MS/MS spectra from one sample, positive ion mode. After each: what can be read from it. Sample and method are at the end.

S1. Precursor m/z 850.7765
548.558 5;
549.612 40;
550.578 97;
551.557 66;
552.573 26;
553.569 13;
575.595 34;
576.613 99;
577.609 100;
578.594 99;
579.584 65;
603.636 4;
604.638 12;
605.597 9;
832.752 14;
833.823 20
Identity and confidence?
Ion formula probably C53H102NO6+. The selected precursor is its M+2 isotope peak. Eluted at 28.0 min.

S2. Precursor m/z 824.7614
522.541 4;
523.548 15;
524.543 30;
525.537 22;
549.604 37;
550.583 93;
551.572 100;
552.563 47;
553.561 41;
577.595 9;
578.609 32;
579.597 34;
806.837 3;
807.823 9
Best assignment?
Ion formula probably C51H100NO6+. The selected precursor is its M+2 isotope peak. Eluted at 28.0 min.

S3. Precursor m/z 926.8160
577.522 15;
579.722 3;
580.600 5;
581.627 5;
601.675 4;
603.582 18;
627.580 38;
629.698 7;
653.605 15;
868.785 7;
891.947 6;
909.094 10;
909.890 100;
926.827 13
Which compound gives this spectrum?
Ion formula probably C59H108NO6+. Some main peaks are unassigned, so the spectrum may be mixed. Eluted at 28.1 min.

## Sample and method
Organism: Homo sapiens
Acquired on: LTQ Orbitrap Velos
Material: cultured cells (lipid extract)
Genotype: empty vector control
Strain: HEK293T cell line
Method: positive ion mode lipidomics, LC-MS/MS
Data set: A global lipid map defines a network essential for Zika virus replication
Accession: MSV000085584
